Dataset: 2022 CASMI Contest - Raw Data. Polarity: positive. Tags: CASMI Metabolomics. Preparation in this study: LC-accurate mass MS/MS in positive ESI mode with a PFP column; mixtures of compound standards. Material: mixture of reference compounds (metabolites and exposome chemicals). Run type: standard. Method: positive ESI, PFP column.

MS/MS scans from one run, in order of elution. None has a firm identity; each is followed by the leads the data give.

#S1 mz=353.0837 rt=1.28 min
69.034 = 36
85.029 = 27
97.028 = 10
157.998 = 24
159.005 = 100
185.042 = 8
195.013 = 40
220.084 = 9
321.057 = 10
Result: Likely formula C14H18O9 ([M+Na]+, ion C14H18NaO9+). A better scan would help confirm this.
Chance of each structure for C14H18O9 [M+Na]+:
  COC(=O)c1cccc(OC2OC(CO)C(O)C(O)C2O)c1O 12%
  none of these 88%
Annotated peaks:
  69.034 C4H5O+
  85.029 C4H5O2+
  97.028 C5H5O2+
  159.005 C7H4NaO3+ (C7H14O6 lost)
  185.042 C6H10NaO5+ (C8H8O4 lost)
  195.013 C5H7O8+ (C9H11NaO lost)

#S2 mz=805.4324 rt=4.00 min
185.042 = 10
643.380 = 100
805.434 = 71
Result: [M+Na]+ of C41H66O14; a weak lead is Oblonganoside m, CC1(C)CCC2(C(=O)OC3OC(CO)C(O)C(O)C3O)CCC3(C)C(=CCC4C5(C)CCC(OC6OCC(O)C(O)C6O)C(C)(CO)C5CCC43C)C2C1O or something close to it. Likely class: Prenol lipids.
Annotated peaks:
  185.042 C6H10NaO5+
  643.380 C35H56NaO9+ (C6H10O5 lost)
  805.434 precursor

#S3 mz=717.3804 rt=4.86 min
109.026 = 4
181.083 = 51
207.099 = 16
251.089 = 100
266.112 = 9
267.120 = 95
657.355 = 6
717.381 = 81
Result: Best ion formula, uncertain: C37H58NaO12+.
Annotated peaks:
  181.083 C8H14NaO3+
  207.099 C10H16NaO3+
  251.089 C11H16NaO5+
  267.120 C12H20NaO5+
  717.381 precursor
